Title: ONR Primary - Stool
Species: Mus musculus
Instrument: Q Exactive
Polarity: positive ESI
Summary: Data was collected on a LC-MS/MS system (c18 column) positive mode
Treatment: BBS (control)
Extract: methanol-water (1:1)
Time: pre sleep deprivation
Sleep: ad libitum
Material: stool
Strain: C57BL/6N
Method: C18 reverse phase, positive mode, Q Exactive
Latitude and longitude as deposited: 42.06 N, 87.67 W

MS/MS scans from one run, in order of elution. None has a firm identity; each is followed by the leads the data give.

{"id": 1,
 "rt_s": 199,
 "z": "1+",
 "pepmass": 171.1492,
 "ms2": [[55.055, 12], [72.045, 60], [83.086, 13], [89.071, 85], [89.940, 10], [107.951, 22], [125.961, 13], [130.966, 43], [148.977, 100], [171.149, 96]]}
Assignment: Tentative composition C9H19N2O+.

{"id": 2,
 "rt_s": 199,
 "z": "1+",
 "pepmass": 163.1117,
 "ms2": [[93.070, 30, "C7H9+ loss of C4H6O"], [107.085, 26, "C8H11+ loss of C3H4O"], [113.964, 17], [119.086, 20, "C9H11+ loss of C2H4O"], [121.101, 13, "C9H13+ loss of C2H2O"], [135.117, 30, "C10H15+ loss of CO"], [136.076, 71], [139.982, 20], [145.102, 17, "C11H13+ loss of H2O"], [163.112, 100, "C11H15O+ (precursor)"]]}
Assignment: The ion is C11H15O+. Estimated probability 1.00.

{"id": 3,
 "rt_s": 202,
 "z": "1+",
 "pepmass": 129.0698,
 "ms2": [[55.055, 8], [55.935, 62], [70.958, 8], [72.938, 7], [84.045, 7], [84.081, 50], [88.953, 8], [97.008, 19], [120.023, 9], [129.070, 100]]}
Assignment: By mass alone: 55.055 C4H7+.

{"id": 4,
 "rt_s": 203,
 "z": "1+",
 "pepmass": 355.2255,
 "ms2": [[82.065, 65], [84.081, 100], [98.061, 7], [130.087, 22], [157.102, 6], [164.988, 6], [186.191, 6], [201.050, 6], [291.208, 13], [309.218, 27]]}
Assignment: By mass alone: 130.087 C6H12NO2+, 98.061 C5H8NO+, 84.081 C5H10N+, 82.065 C5H8N+.

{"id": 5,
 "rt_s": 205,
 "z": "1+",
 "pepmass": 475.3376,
 "ms2": [[84.081, 55, "C5H10N+"], [128.070, 26, "C6H10NO2+"], [130.086, 45, "C6H12NO2+"], [147.113, 25, "C6H15N2O2+"], [189.124, 16, "C8H17N2O3+"], [211.133, 18, "C12H19O3+"], [271.202, 34, "C14H27N2O3+"], [293.211, 100], [311.221, 63, "C18H31O4+"], [343.224, 24, "C17H31N2O5+"]]}
Assignment: Tentative composition C24H47N2O7+. Estimated probability 0.59.

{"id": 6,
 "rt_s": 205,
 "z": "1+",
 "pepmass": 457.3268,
 "ms2": [[84.081, 38, "C5H10N+"], [128.071, 8, "C6H10NO2+"], [130.086, 15, "C6H12NO2+"], [139.112, 27, "C9H15O+"], [155.107, 10, "C9H15O2+"], [165.128, 10], [271.201, 9, "C14H27N2O3+"], [275.201, 15], [293.211, 100, "C18H29O3+"], [311.222, 32, "C18H31O4+"]]}
Assignment: The ion is C24H45N2O6+. This scan alone may not settle the call. Estimated probability 0.90.

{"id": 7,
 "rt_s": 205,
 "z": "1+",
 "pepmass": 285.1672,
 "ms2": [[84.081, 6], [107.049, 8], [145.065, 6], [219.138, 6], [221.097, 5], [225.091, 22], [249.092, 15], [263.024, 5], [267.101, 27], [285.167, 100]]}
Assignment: By mass alone: 84.081 C5H10N+.

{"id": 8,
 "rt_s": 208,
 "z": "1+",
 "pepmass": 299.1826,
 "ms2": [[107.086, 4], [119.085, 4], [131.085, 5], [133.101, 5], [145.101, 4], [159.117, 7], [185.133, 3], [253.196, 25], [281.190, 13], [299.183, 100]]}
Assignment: By mass alone: 159.117 C12H15+, 145.101 C11H13+, 133.101 C10H13+, 131.085 C10H11+, 119.085 C9H11+, 107.086 C8H11+.

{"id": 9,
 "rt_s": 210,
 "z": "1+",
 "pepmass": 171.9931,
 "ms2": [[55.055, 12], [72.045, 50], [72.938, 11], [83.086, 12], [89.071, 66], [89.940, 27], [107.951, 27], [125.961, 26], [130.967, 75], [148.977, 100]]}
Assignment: Likely inorganic or metal-containing ion. Estimated probability 0.80.

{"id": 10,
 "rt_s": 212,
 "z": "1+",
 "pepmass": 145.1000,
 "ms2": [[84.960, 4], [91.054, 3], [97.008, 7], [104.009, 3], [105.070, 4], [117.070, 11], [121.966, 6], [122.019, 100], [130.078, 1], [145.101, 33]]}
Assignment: Neutral losses: C2H4 to 117.070. By mass alone: 117.070 C9H9+.

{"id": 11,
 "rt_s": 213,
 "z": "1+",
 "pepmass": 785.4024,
 "ms2": [[84.081, 26, "C5H10N+"], [88.905, 4], [132.084, 100, "C6H14NS+"], [213.124, 18], [288.136, 11], [387.209, 11], [660.868, 5]]}
Assignment: Ion C38H57N8O8S+, likely [M+H]+ of C38H56N8O8S; structure open. Estimated probability 0.76.
Candidates for C38H56N8O8S [M+H]+, with the chance of each: 0.10 CSCCC(C(=O)NC(CCC(N)=O)C(=O)NC(C(=O)NC(Cc1c[nH]c2ccccc12)C(=O)N1CCCC1C(=O)N1CCCC1C(=O)O)C(C)C)N(C)C (in silico); 0.90 not listed

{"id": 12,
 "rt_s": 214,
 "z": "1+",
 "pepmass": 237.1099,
 "ms2": [[67.055, 4, "C5H7+"], [93.070, 4, "C7H9+"], [95.049, 4, "C6H7O+"], [95.086, 10, "C7H11+"], [105.069, 3, "C8H9+"], [107.050, 4, "C7H7O+"], [109.065, 3, "C7H9O+"], [121.065, 4, "C8H9O+"], [177.128, 5], [237.110, 100, "C11H18NaO4+ (precursor)"]]}
Assignment: Tentative composition C11H18NaO4+. Estimated probability 0.52.

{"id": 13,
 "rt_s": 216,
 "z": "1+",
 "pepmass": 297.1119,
 "ms2": [[84.081, 1], [105.070, 5, "C8H9+"], [107.049, 5, "C7H7O+"], [123.044, 2], [133.065, 100, "C9H9O+"], [134.068, 3], [149.060, 18, "C9H9O2+"], [165.055, 11, "C9H9O3+"], [279.102, 11, "C18H15O3+ loss of H2O"], [297.112, 27, "C18H17O4+ (precursor)"]]}
Assignment: The ion is C18H17O4+. Estimated probability 1.00.
Candidates for C18H18O5 [M+H-H2O]+, with the chance of each: 0.24 4-Hydroxyenterolactone, O=C1OCC(Cc2cccc(O)c2)C1Cc1ccc(O)c(O)c1; 0.20 5-Hydroxyenterolactone, O=C1OCC(Cc2cccc(O)c2)C1Cc1cc(O)cc(O)c1; 0.09 6-Hydroxyenterolactone, O=C1OCC(Cc2cccc(O)c2)C1Cc1cc(O)ccc1O; 0.04 2-Hydroxyenterolactone, O=C1OCC(Cc2cccc(O)c2)C1Cc1cccc(O)c1O; 0.43 not listed

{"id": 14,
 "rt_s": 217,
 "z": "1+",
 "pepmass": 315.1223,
 "ms2": [[105.070, 6, "C8H9+"], [107.049, 13, "C7H7O+"], [123.044, 11, "C7H7O2+"], [133.065, 100, "C9H9O+"], [149.060, 8, "C9H9O2+"], [165.055, 7, "C9H9O3+"], [279.101, 11, "C18H15O3+ loss of 2 H2O"], [297.076, 7], [297.112, 17, "C18H17O4+ loss of H2O"], [315.123, 5, "C18H19O5+ (precursor)"]]}
Assignment: [M+H]+ of C18H18O5; a weak lead is 6-Hydroxyenterolactone, O=C1OCC(Cc2cccc(O)c2)C1Cc1cc(O)ccc1O or something close to it. Likely class: Furanoid lignans. Estimated probability 0.52.
Candidates for C18H18O5 [M+H]+, with the chance of each: 0.26 5-Hydroxyenterolactone, O=C1OCC(Cc2cccc(O)c2)C1Cc1cc(O)cc(O)c1; 0.10 4'-Hydroxyenterolactone, O=C1OCC(Cc2ccc(O)c(O)c2)C1Cc1cccc(O)c1; 0.08 4-Hydroxyenterolactone, O=C1OCC(Cc2cccc(O)c2)C1Cc1ccc(O)c(O)c1; 0.04 6'-Hydroxyenterolactone, O=C1OCC(Cc2cc(O)ccc2O)C1Cc1cccc(O)c1; 0.04 6-Hydroxyenterolactone, O=C1OCC(Cc2cccc(O)c2)C1Cc1cc(O)ccc1O; 0.48 not listed

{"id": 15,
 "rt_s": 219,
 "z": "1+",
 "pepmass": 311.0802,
 "ms2": [[68.050, 9, "C4H6N+"], [92.049, 6, "C6H6N+ from *c1ccc(N)cc1"], [108.044, 48, "C6H6NO+"], [156.011, 76, "C6H6NO2S+ from *S(=O)(=O)c1ccc(N)cc1"], [156.077, 100, "C6H10N3O2+ from *Nc1cc(OC)nc(OC)n1"], [157.015, 9], [157.081, 11], [218.023, 14, "C6H8N3O4S+ from *S(=O)(=O)Nc1cc(OC)nc(OC)n1"], [245.103, 19, "C12H13N4O2+ loss of H2O2S"], [311.080, 93, "C12H15N4O4S+ (precursor)"]]}
Assignment: Likely Sulfadimethoxine, COc1cc(NS(=O)(=O)c2ccc(N)cc2)nc(OC)n1 (C12H14N4O4S, [M+H]+). Likely class: Benzene and substituted derivatives. Estimated probability 0.79.
Candidates for C12H14N4O4S [M+H]+, with the chance of each: 0.79 Sulfadimethoxine, COc1cc(NS(=O)(=O)c2ccc(N)cc2)nc(OC)n1; 0.09 sulphamoprine, COc1cc(OC)nc(NS(=O)(=O)c2ccc(N)cc2)n1; 0.05 Sulfadoxine, COc1ncnc(NS(=O)(=O)c2ccc(N)cc2)c1OC; 0.07 not listed

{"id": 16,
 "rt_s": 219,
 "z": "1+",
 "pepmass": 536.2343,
 "ms2": [[57.487, 2], [65.595, 2], [71.220, 3], [89.709, 3], [500.216, 14, "C24H30N5O7+ loss of 2 H2O"], [518.223, 7, "C24H32N5O8+ loss of H2O"], [536.235, 100, "C24H34N5O9+ (precursor)"]]}
Assignment: Ion C24H34N5O9+, likely [M+H]+ of C24H33N5O9; structure open. This scan alone may not settle the call. Estimated probability 0.72.
Candidates for C24H33N5O9 [M+H]+, with the chance of each: 0.22 Cc1cc2nc3c(=O)[nH]c(=O)nc-3n(CCCCCCC(=O)O)c2cc1NCC(O)C(O)C(O)C(O)CO; 0.11 Cc1cc2nc3c(=O)n(CCCCCCC(=O)O)c(=O)[nH]c3nc2cc1NCC(O)C(O)C(O)C(O)CO; 0.67 not listed

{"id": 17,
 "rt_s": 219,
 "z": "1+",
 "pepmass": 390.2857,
 "ms2": [[58.066, 3], [86.060, 21], [88.076, 2], [104.071, 100], [105.074, 3], [204.159, 8, "C10H22NO3+"], [276.180, 4], [353.248, 2], [372.266, 2], [390.285, 13, "C20H40NO6+ (precursor)"]]}
Assignment: Tentative composition C20H40NO6+. This ion alone may not settle the call. Estimated probability 0.53.

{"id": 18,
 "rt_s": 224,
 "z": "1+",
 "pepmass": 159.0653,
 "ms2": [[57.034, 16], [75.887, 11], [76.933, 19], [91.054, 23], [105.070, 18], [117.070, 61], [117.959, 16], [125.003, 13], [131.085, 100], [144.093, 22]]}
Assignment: Tentative composition C7H11O4+. This scan alone may not settle the call.

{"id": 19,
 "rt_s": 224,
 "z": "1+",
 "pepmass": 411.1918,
 "ms2": [[89.107, 3], [109.102, 3], [145.028, 30, "C9H5O2+"], [147.044, 37, "C9H7O2+ coumaroyl acylium"], [177.055, 100, "C10H9O3+ feruloyl acylium"], [235.144, 31, "C13H19N2O2+ from *NCCCCNC(=O)C=Cc1ccc(O)cc1"], [265.154, 18, "C14H21N2O3+"], [411.197, 4]]}
Assignment: Likely COc1cc(C=CC(=O)NCCCCNC(=O)C=Cc2ccc(O)cc2)ccc1O (C23H26N2O5, [M+H]+). Likely class: Cinnamic acids and derivatives. Estimated probability 0.72.
Candidates for C23H26N2O5 [M+H]+, with the chance of each: 0.72 COc1cc(C=CC(=O)NCCCCNC(=O)C=Cc2ccc(O)cc2)ccc1O; 0.04 Coumaroyl feruloylputrescine, COc1cc(C=CC(=O)N(CCCCN)C(=O)C=Cc2ccc(O)cc2)ccc1O; 0.24 not listed

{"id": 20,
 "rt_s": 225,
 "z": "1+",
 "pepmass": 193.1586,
 "ms2": [[58.066, 25], [79.054, 30, "C6H7+"], [91.054, 7, "C7H7+"], [105.070, 14, "C8H9+ loss of C5H12O"], [109.101, 8, "C8H13+ loss of C5H8O"], [119.086, 7, "C9H11+ loss of C4H10O"], [133.101, 21, "C10H13+ loss of C3H8O"], [135.044, 69], [147.117, 17, "C11H15+ loss of C2H6O"], [193.159, 100, "C13H21O+ (precursor)"]]}
Assignment: The ion is C13H21O+. Estimated probability 0.99.

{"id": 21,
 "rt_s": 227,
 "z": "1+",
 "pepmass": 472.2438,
 "ms2": [[124.076, 3], [168.066, 5, "C8H10NO3+"], [180.102, 100, "C10H14NO2+"], [285.859, 3], [289.316, 4], [303.171, 24, "C17H23N2O3+"], [336.824, 3], [347.160, 29, "C18H23N2O5+"], [417.139, 3], [472.245, 4, "C25H34N3O6+ (precursor)"]]}
Assignment: Tentative composition C25H34N3O6+. This ion alone may not settle the call. Estimated probability 0.85.

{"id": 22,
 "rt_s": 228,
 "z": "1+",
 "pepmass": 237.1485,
 "ms2": [[81.070, 32, "C6H9+"], [95.086, 20, "C7H11+"], [107.049, 15, "C7H7O+"], [107.086, 17, "C8H11+"], [107.976, 16], [123.044, 20, "C7H7O2+"], [141.964, 16], [177.127, 21, "C12H17O+ loss of C2H4O2"], [192.175, 21], [237.149, 100, "C14H21O3+ (precursor)"]]}
Assignment: Tentative composition C14H21O3+. Estimated probability 0.84.
Candidates for C14H20O3 [M+H]+, with the chance of each: 0.16 COC(=O)C1CC(=O)C2C(C=CCC2(C)C)C1; 0.05 C=C1CCC2(C)C(C)CCC(=O)C12C(=O)OC; 0.03 CC(=O)OC12CCCCC1C(=O)C1CCCC12; 0.76 not listed

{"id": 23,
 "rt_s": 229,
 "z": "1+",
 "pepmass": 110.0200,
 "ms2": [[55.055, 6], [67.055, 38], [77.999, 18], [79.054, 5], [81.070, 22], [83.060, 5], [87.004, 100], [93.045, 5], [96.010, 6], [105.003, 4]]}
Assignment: No annotation.

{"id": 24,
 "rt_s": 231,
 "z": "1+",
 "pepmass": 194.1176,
 "ms2": [[58.066, 22, "C3H8N+"], [67.055, 2], [71.952, 7], [81.070, 3, "C6H9+"], [93.070, 2], [107.049, 6, "C7H7O+ loss of C4H9NO"], [111.968, 2], [133.101, 3, "C10H13+ loss of CH3NO2"], [135.044, 62, "C8H7O2+ loss of C3H9N"], [194.117, 100, "C11H16NO2+ (precursor)"]]}
Assignment: [M]+ of C11H16NO2; a weak lead is (4-carboxyphenyl)methyl-trimethylazanium, C[N+](C)(C)Cc1ccc(C(=O)O)cc1 or something close to it. Estimated probability 0.52.
Candidates for C11H16NO2 [M]+, with the chance of each: 0.49 (4-carboxyphenyl)methyl-trimethylazanium, C[N+](C)(C)Cc1ccc(C(=O)O)cc1; 0.06 (3-carboxyphenyl)methyl-trimethylazanium, C[N+](C)(C)Cc1cccc(C(=O)O)c1; 0.45 not listed

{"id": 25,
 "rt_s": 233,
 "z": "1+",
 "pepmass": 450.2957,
 "ms2": [[95.060, 7, "C5H7N2+"], [95.085, 4, "C7H11+"], [110.071, 62, "C5H8N3+"], [112.087, 6, "C5H10N3+"], [136.062, 8], [156.077, 33, "C6H10N3O2+"], [272.279, 4], [404.291, 20, "C23H38N3O3+ loss of CH2O2"], [450.296, 100, "C24H40N3O5+ (precursor)"]]}
Assignment: Ion C24H40N3O5+, likely [M+H]+ of C24H39N3O5; structure open. Likely class: Carboxylic acids and derivatives. This scan alone may not settle the call. Estimated probability 0.73.

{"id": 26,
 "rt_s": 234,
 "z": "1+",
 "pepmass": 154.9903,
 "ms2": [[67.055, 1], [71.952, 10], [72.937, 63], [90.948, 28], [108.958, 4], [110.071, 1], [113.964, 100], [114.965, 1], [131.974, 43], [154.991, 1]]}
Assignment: Likely inorganic or metal-containing ion. Estimated probability 0.80.

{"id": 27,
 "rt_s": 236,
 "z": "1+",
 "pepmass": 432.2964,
 "ms2": [[60.045, 3], [87.044, 5, "C4H7O2+"], [120.065, 4, "C4H10NO3+"], [128.071, 26, "C6H10NO2+"], [146.081, 100, "C6H12NO3+"], [151.027, 3], [157.102, 3], [159.869, 3], [222.271, 3], [246.170, 26, "C12H24NO4+"]]}
Assignment: Tentative composition C22H42NO7+. This scan alone may not settle the call. Estimated probability 0.73.

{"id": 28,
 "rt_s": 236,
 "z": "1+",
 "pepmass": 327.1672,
 "ms2": [[121.988, 4], [147.065, 5], [198.222, 4], [202.084, 47, "C10H13NNaO2+"], [203.084, 4], [327.168, 100, "C17H24N2NaO3+ (precursor)"]]}
Assignment: Ion C17H24N2NaO3+, likely [M+Na]+ of C17H24N2O3; structure open. Estimated probability 0.74.

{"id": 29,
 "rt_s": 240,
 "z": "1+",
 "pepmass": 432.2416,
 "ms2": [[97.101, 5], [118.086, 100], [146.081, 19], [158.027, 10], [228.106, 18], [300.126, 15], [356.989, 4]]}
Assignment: Tentative formulas, best first: C21H38NO6S+ 0.70. The first would be C21H37NO6S as [M+H]+. Under C21H38NO6S+: assigned ions: 300.126 C14H22NO4S+, 228.106 C11H18NO2S+, 158.027 C6H8NO2S+, 146.081 C6H12NO3+, 118.086 C5H12NO2+, 97.101 C7H13+.

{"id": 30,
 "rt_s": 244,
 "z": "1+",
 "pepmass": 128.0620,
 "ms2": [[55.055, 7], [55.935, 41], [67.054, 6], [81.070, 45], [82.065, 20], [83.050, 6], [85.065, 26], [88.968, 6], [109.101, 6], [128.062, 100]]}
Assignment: Likely inorganic or metal-containing ion. This scan alone may not settle the call. Estimated probability 0.78.

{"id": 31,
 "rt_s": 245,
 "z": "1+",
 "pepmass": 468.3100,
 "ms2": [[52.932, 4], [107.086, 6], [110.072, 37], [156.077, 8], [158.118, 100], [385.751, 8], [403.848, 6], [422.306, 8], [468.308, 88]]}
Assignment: By mass alone: 158.118 C8H16NO2+, 107.086 C8H11+.

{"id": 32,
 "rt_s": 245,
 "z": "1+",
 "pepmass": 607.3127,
 "ms2": [[124.076, 11, "C7H10NO+"], [151.847, 3], [180.102, 100, "C10H14NO2+"], [271.034, 3], [291.326, 3], [303.169, 42, "C17H23N2O3+"], [304.171, 4], [315.135, 3], [433.997, 3], [530.003, 3]]}
Assignment: Tentative composition C33H43N4O7+. Estimated probability 0.72.

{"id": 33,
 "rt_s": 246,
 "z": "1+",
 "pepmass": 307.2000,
 "ms2": [[81.070, 7, "C6H9+"], [95.085, 3], [107.085, 4], [119.085, 3], [122.096, 35, "C8H12N+"], [126.091, 9, "C7H12NO+"], [164.107, 9, "C10H14NO+"], [182.118, 100, "C10H16NO2+"], [183.121, 3], [247.181, 18, "C15H23N2O+ loss of C2H4O2"]]}
Assignment: Tentative composition C17H27N2O3+. Estimated probability 0.51.

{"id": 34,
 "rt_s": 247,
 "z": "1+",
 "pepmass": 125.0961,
 "ms2": [[55.055, 41, "C4H7+ loss of C4H6O"], [67.055, 8, "C5H7+ loss of C3H6O"], [69.070, 10, "C5H9+ loss of C3H4O"], [79.054, 13, "C6H7+ loss of C2H6O"], [81.070, 20, "C6H9+ loss of C2H4O"], [84.960, 100], [97.101, 20, "C7H13+ loss of CO"], [102.970, 14], [107.085, 12, "C8H11+ loss of H2O"], [125.096, 77, "C8H13O+ (precursor)"]]}
Assignment: Tentative composition C8H13O+. May be an in-source fragment. Estimated probability 0.89.
